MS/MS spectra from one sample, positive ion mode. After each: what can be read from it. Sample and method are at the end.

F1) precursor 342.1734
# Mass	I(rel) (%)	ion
60.0812	4	C3H10N+
71.0858	4
85.0285	100	C4H5O2+
86.0318	2
129.0004	2
144.1019	3
155.0889	2
181.0681	23	C10H13OS+
199.0786	49	C10H15O2S+
200.0819	3
283.0992	27	C14H19O4S+ loss of C3H9N
284.1017	2
342.1732	32	C17H28NO4S+ precursor
Annotation?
Ion formula probably C17H28NO4S+. A better scan would help confirm this. Estimated probability 0.86. RT 258 s.

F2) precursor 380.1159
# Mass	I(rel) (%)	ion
67.0545	6	C5H7+
69.0702	26	C5H9+
79.0543	6	C6H7+
81.0701	9	C6H9+
84.0808	12	C5H10N+
85.0285	20	C4H5O2+
86.0965	31	C5H12N+
93.0698	6	C7H9+
95.0853	8	C7H11+
107.0853	7	C8H11+
109.1013	5	C8H13+
112.0756	96	C6H10NO+
117.0696	6	C9H9+
119.0856	5	C9H11+
131.0491	7	C9H7O+
131.0856	7	C10H11+
133.1009	6	C10H13+
141.0697	13	C11H9+
145.1010	6	C11H13+
149.0599	10	C9H9O2+
159.1168	6	C12H15+
164.1070	10	C10H14NO+
169.0647	53	C12H9O+
173.0595	13	C11H9O2+
187.0753	26	C12H11O2+
197.0594	20	C13H9O2+
197.0805	7	C10H13O4+
215.0702	100	C13H11O3+
216.0734	8
219.1744	5
232.1181	17	C10H18NO5+
300.1587	70	C18H22NO3+ loss of SO3
301.1608	8
321.1675	17
361.2358	7
380.1148	27	C18H22NO6S+ precursor
Best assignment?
Ion formula probably C18H22NO6S+. Estimated probability 0.72. RT 260 s.
Ranked candidates for C18H21NO6S [M+H]+: 0.05 O=C(C=CC=CC=Cc1ccc(OS(=O)(=O)O)c(O)c1)N1CCCCC1 (in silico); 0.05 O=C(C=CC=CC=Cc1ccc(O)c(OS(=O)(=O)O)c1)N1CCCCC1 (in silico); 0.90 not listed

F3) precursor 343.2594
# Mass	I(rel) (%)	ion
60.0812	3
81.0700	3
85.0285	8	C4H5O2+
95.0852	2
103.0390	3
119.0853	2
161.1323	2
162.1125	100	C7H16NO3+
163.0759	2
163.1160	4
182.1541	21	C11H20NO+
200.1645	5	C11H22NO2+
219.1745	10	C15H23O+
220.1780	7
221.1807	3
284.1852	21	C15H26NO4+ loss of C3H9N
343.2594	9	C18H35N2O4+ precursor
Annotation?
Ion formula probably C18H35N2O4+. Estimated probability 0.51. RT 261 s.

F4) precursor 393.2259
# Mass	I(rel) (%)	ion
57.0703	6	C4H9+
60.0812	3
67.0547	4	C5H7+
69.0702	17	C5H9+
71.0857	6	C5H11+
81.0700	9	C6H9+
85.0285	18	C4H5O2+
85.0648	2	C5H9O+
89.0598	7	C4H9O2+
93.0698	4	C7H9+
95.0855	5	C7H11+
97.1013	2	C7H13+
107.0856	5	C8H11+
109.1013	4	C8H13+
111.1169	33	C8H15+
112.0757	5
119.0855	5	C9H11+
121.1012	4	C9H13+
129.1274	35	C8H17O+
131.0857	2	C10H11+
133.1015	3	C10H13+
141.0184	7	C6H5O4+
149.0235	10	C8H5O3+
150.0273	6
165.0911	28	C10H13O2+
203.1071	6	C13H15O2+
229.0859	7
261.1467	4	C14H22NaO3+
273.1486	2	C17H21O3+
283.1697	5	C19H23O2+
301.1805	7	C19H25O3+ loss of CH9NaO3
339.1980	3
357.2069	4
375.2143	8	C20H32NaO5+ loss of H2O
376.2144	4
393.2260	100	C20H34NaO6+ precursor
Which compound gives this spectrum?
Ion formula probably C20H34NaO6+. Another ion of the same compound would help confirm this. Estimated probability 0.59. RT 260 s.

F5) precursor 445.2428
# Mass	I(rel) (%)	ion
55.0547	29	C4H7+
67.0546	57	C5H7+
69.0702	43	C5H9+
79.0544	33	C6H7+
81.0700	98	C6H9+
83.0856	88	C6H11+
93.0700	50	C7H9+
95.0855	72	C7H11+
105.0700	21	C8H9+
107.0856	47	C8H11+
109.1012	62	C8H13+
111.0804	40	C7H11O+
119.0856	31	C9H11+
121.1011	61	C9H13+
123.1169	48	C9H15+
133.1012	35	C10H13+
135.1168	63	C10H15+
139.0754	21	C8H11O2+
141.0182	42	C6H5O4+
143.0703	21	C7H11O3+
147.1169	24	C11H15+
149.0961	24	C10H13O+
149.1323	25	C11H17+
163.1120	27	C11H15O+
175.0970	36	C8H15O4+
205.1950	36	C15H25+
208.1333	100
209.1172	35	C12H17O3+
209.1364	25
215.1794	38	C16H23+
233.1899	44	C16H25O+
250.1435	92
251.1484	22
251.2003	83	C16H27O2+
391.2120	20	C22H31O6+ loss of 3 H2O
409.2211	24	C22H33O7+ loss of 2 H2O
What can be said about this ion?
Ion formula C22H37O9+; adduct and structure open. Estimated probability 0.96. RT 263 s.

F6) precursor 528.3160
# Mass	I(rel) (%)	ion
69.0701	5	C5H9+
81.0701	25	C6H9+
83.0861	5	C6H11+
85.0289	5	C4H5O2+
89.9599	4
93.0696	6	C7H9+
95.0854	5	C7H11+
99.0802	5	C6H11O+
106.8494	5
107.0853	10	C8H11+
109.1014	11	C8H13+
119.0854	13	C9H11+
121.1012	7	C9H13+
131.0854	6	C10H11+
133.1013	19	C10H13+
141.0180	26	C6H5O4+
145.1005	8	C11H13+
147.1170	6	C11H15+
151.0752	6	C9H11O2+
154.1219	5	C9H16NO+
155.1053	5
161.1326	7	C12H17+
175.1483	6	C13H19+
185.1322	10	C14H17+
192.0466	5
199.1477	9	C15H19+
255.2115	23	C19H27+
281.2260	71	C21H29+
299.2026	13
299.2355	100
317.2137	7
317.2474	29	C21H33O2+
335.2586	8	C21H35O3+
351.2146	9
353.1929	8
353.2312	35	C20H33O5+
What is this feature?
Ion C27H46NO9+, likely [M+NH4]+ of C27H42O9; structure open. Likely class: Steroids and steroid derivatives. Estimated probability 0.77. RT 262 s.

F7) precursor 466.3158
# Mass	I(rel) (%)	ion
76.0395	100	C2H6NO2+
81.0701	10	C6H9+
85.0649	14	C5H9O+
93.0699	7	C7H9+
95.0855	11	C7H11+
105.0700	9	C8H9+
107.0855	10	C8H11+
109.1012	11	C8H13+
119.0855	8	C9H11+
121.1013	9	C9H13+
133.1011	10	C10H13+
135.1165	10	C10H15+
145.1011	10	C11H13+
147.1169	21	C11H15+
149.1330	8	C11H17+
151.0755	13	C9H11O2+
158.0811	18	C7H12NO3+
159.1168	37	C12H15+
161.1326	35	C12H17+
173.1324	18	C13H17+
175.1481	12	C13H19+
185.1322	13	C14H17+
199.1481	16	C15H19+
209.1329	14	C16H17+
211.1480	10	C16H19+
213.1641	11	C16H21+
227.1436	9	C16H19O+
309.2559	7
319.2419	42	C24H31+
337.2521	77	C24H33O+
338.2557	8
355.2633	40	C24H35O2+
412.2846	52	C26H38NO3+ loss of 3 H2O
413.2875	8
430.2951	93	C26H40NO4+ loss of 2 H2O
431.2982	12
Annotation?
Tentatively glycohyocholic acid, CC(CCC(=O)NCC(=O)O)C1CCC2C3C(O)C(O)C4CC(O)CCC4(C)C3CCC12C (C26H43NO6, [M+H]+). Estimated probability 0.68. RT 261 s.
Ranked candidates for C26H43NO6 [M+H]+: 0.68 glycohyocholic acid, CC(CCC(=O)NCC(=O)O)C1CCC2C3C(O)C(O)C4CC(O)CCC4(C)C3CCC12C; 0.32 not listed

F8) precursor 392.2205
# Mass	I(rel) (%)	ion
57.0703	14	C4H9+
60.0812	16	C3H10N+
67.0546	10	C5H7+
69.0701	8	C5H9+
71.0494	2
71.0858	12	C5H11+
79.0543	5	C6H7+
81.0701	13	C6H9+
85.0285	19	C4H5O2+
85.0647	5	C5H9O+
93.0698	15	C7H9+
95.0856	9	C7H11+
97.0646	5	C6H9O+
105.0698	4	C8H9+
107.0854	12	C8H11+
109.1009	5	C8H13+
118.0864	2
121.1010	2
123.1168	2
133.1012	4	C10H13+
135.1167	49	C10H15+
137.1323	4	C10H17+
141.0183	2
144.1016	5	C7H14NO2+
147.1170	2
149.0233	76	C8H5O3+
150.0267	12
153.1274	17	C10H17O+
155.1431	5	C10H19O+
167.0337	6
171.0936	4
189.1040	41
259.1293	2
333.1414	2
375.2141	2
392.2181	100	C23H31NNaO3+ precursor
Annotation?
Ion formula probably C23H31NNaO3+. A better scan would help confirm this. Estimated probability 0.70. RT 265 s.
Ranked candidates for C23H31NO3 [M+Na]+: 0.15 O=C(C=CC=CCCCCCCc1ccc2c(c1)OCO2)N1CCCCC1; 0.85 not listed

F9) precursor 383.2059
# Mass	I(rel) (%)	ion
57.0703	7	C4H9+
60.0813	23
67.0546	13	C5H7+
69.0703	11	C5H9+
71.0495	7	C4H7O+
71.0859	6	C5H11+
79.0544	16	C6H7+
81.0701	22	C6H9+
85.0285	100	C4H5O2+
85.0648	7	C5H9O+
91.0541	12	C7H7+
93.0699	25	C7H9+
95.0855	26	C7H11+
99.0803	9	C6H11O+
105.0701	12	C8H9+
107.0855	22	C8H11+
109.1014	17	C8H13+
117.0698	6	C9H9+
119.0858	14	C9H11+
121.1013	16	C9H13+
131.0852	14	C10H11+
133.1012	17	C10H13+
135.1163	11	C10H15+
145.1015	9	C11H13+
147.1167	8	C11H15+
149.0959	8	C10H13O+
157.0498	9	C7H9O4+
161.1325	17	C12H17+
163.1479	17	C12H19+
173.1324	11	C13H17+
187.1482	9	C14H19+
189.1638	13	C14H21+
203.1427	6	C14H19O+
205.1588	15	C14H21O+
207.1743	11	C14H23O+
329.2111	10
Which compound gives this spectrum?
Ion formula probably C20H31O7+. Estimated probability 0.57. RT 265 s.

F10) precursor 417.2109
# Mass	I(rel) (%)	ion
55.0548	11	C4H7+
67.0546	27	C5H7+
69.0702	19	C5H9+
79.0544	17	C6H7+
81.0700	41	C6H9+
87.0442	16	C4H7O2+
93.0699	50	C7H9+
95.0855	62	C7H11+
97.0647	14	C6H9O+
97.1012	12	C7H13+
101.0596	12	C5H9O2+
105.0697	14	C8H9+
107.0855	38	C8H11+
109.1011	35	C8H13+
111.0441	11	C6H7O2+
113.0595	10	C6H9O2+
115.0390	14	C5H7O3+
119.0855	19	C9H11+
121.1012	96	C9H13+
123.1171	11	C9H15+
131.0854	21	C10H11+
133.1010	15	C10H13+
135.0803	20	C9H11O+
135.1167	39	C10H15+
137.1324	9	C10H17+
145.1012	16	C11H13+
147.1171	11	C11H15+
149.0960	17	C10H13O+
153.0909	13	C9H13O2+
161.1326	18	C12H17+
163.1481	39	C12H19+
177.1638	100	C13H21+
187.1480	60	C14H19+
205.1588	59	C14H21O+
223.1694	92	C14H23O2+
241.1793	15	C14H25O3+
What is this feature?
Ion formula probably C20H33O9+. Estimated probability 0.63. RT 260 s.

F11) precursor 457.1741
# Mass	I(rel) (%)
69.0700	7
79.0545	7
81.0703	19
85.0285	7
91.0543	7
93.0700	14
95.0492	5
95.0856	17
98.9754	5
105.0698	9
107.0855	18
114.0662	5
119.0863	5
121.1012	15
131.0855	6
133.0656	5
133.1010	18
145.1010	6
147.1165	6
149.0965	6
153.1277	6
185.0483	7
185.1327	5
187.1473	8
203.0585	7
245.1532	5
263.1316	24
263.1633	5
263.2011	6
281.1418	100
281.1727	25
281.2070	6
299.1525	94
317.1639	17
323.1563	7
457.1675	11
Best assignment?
Neutral losses: C6H8O6 to 281.1418. By mass alone: 153.1277 C10H17O+, 149.0965 C10H13O+, 147.1165 C11H15+, 145.1010 C11H13+, 133.1010 C10H13+, 131.0855 C10H11+, 121.1012 C9H13+, 114.0662 C4H8N3O+, 107.0855 C8H11+, 105.0698 C8H9+, 95.0856 C7H11+, 95.0492 C6H7O+, 93.0700 C7H9+, 91.0543 C7H7+, 85.0285 C4H5O2+, 81.0703 C6H9+, 79.0545 C6H7+, 69.0700 C5H9+. RT 265 s.

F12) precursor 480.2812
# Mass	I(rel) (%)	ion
67.0545	15	C5H7+
69.0702	16	C5H9+
81.0700	33	C6H9+
83.0857	11	C6H11+
85.1013	12	C6H13+
93.0698	16	C7H9+
95.0855	31	C7H11+
107.0854	13	C8H11+
109.1013	27	C8H13+
113.0959	25	C7H13O+
120.0808	14
121.1012	28	C9H13+
123.1168	23	C9H15+
133.1008	14	C10H13+
135.1168	25	C10H15+
139.1115	15	C9H15O+
141.0185	13	C6H5O4+
143.0700	10	C7H11O3+
147.1166	8	C11H15+
148.0757	89
149.1327	9	C11H17+
163.1120	8	C11H15O+
170.0813	13	C8H12NO3+
172.0425	9
191.1797	9	C14H23+
205.1954	29	C15H25+
215.1794	20	C16H23+
233.1901	27	C16H25O+
238.0737	8
251.2003	100	C16H27O2+
255.1122	9
269.2109	37	C16H29O3+
273.1228	34
315.1333	8
333.1440	70
447.3471	9
What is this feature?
Ion formula probably C22H42NO10+. A better scan would help confirm this. Estimated probability 0.65. RT 260 s.

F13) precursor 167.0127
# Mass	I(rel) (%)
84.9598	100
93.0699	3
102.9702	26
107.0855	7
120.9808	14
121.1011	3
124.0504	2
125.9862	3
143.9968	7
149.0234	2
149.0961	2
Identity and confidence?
Reads as inorganic or metal-containing ion. Estimated probability 0.80. RT 265 s.

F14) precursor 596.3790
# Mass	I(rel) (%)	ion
84.0445	11	C4H6NO+
96.0444	3
98.0600	5	C5H8NO+
121.1011	2
126.0549	46	C6H8NO2+
135.1169	3
138.0549	100	C7H8NO2+
139.0584	3
144.0655	21	C6H10NO3+
147.1167	3
149.1323	2
161.1323	3
168.0655	39	C8H10NO3+
186.0760	36	C8H12NO4+
204.0867	85	C8H14NO5+
205.0900	3
222.0974	4
357.2789	7	C24H37O2+
Best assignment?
Tentatively CC(=O)NC1C(OC2CC3C4CCC(C(C)CCC(=O)O)C4(C)CCC3C3(C)CCC(O)CC23)OC(CO)C(O)C1O or a related isomer (C32H53NO9, [M+H]+). Likely class: Steroids and steroid derivatives. Estimated probability 0.52. RT 263 s.
Ranked candidates for C32H53NO9 [M+H]+: 0.11 CC(=O)NC1C(OC2CC3C4CCC(C(C)CCC(=O)O)C4(C)CCC3C3(C)CCC(O)CC23)OC(CO)C(O)C1O; 0.08 CC(=O)NC1C(OC2CCC3(C)C(C2)CC(O)C2C3CCC3(C)C(C(C)CCC(=O)O)CCC23)OC(CO)C(O)C1O; 0.05 CC(=O)NC1C(OC2CC3CC(O)CCC3(C)C3CCC4(C)C(C(C)CCC(=O)O)CCC4C23)OC(CO)C(O)C1O; 0.05 CC(=O)NC1C(OC2CCC3(C)C(CCC4C3CC(O)C3(C)C(C(C)CCC(=O)O)CCC43)C2)OC(CO)C(O)C1O; 0.04 CC(=O)NC1C(OC2CCC3(C)C(C2)C(O)CC2C4CCC(C(C)CCC(=O)O)C4(C)CCC23)OC(CO)C(O)C1O; 0.67 not listed

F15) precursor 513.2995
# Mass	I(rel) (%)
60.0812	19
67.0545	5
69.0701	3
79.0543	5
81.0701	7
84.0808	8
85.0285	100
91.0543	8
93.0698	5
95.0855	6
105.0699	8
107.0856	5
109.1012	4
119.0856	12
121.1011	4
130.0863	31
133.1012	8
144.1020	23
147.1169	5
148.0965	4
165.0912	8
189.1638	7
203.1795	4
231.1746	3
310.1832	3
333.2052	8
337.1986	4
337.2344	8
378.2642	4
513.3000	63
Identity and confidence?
Candidate ion formulas, none certain: C26H45N2O6S+ 0.52. Under C26H45N2O6S+: fragments: 337.2344 C15H33N2O6+, 333.2052 C20H29O4+, 189.1638 C14H21+, 165.0912 C10H13O2+, 147.1169 C11H15+, 144.1020 C7H14NO2+, 133.1012 C10H13+, 130.0863 C6H12NO2+, 121.1011 C9H13+, 119.0856 C9H11+, 109.1012 C8H13+, 107.0856 C8H11+, 105.0699 C8H9+, 95.0855 C7H11+, 93.0698 C7H9+, 91.0543 C7H7+, 85.0285 C4H5O2+, 84.0808 C5H10N+, 81.0701 C6H9+, 79.0543 C6H7+, 67.0545 C5H7+, 60.0812 C3H10N+. RT 261 s.

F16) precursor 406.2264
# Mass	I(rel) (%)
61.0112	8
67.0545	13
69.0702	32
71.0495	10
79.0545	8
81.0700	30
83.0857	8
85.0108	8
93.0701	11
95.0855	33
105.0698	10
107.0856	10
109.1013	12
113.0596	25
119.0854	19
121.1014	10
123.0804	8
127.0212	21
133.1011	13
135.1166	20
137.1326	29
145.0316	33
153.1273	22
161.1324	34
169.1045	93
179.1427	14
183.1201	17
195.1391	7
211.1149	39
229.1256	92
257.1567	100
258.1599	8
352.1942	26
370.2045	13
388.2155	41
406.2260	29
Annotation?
Neutral losses: H2O to 388.2155, 2 H2O to 370.2045, 3 H2O to 352.1942. By mass alone: 161.1324 C12H17+, 153.1273 C10H17O+, 137.1326 C10H17+, 135.1166 C10H15+, 133.1011 C10H13+, 123.0804 C8H11O+, 121.1014 C9H13+, 119.0854 C9H11+, 113.0596 C6H9O2+, 109.1013 C8H13+, 107.0856 C8H11+, 105.0698 C8H9+, 95.0855 C7H11+, 93.0701 C7H9+, 83.0857 C6H11+, 81.0700 C6H9+, 79.0545 C6H7+, 71.0495 C4H7O+, 69.0702 C5H9+, 67.0545 C5H7+. RT 263 s.

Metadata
Sample origin: Homo sapiens
MS platform: Q Exactive
Run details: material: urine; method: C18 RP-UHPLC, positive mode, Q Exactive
Project: IIN - Seed Urine Data
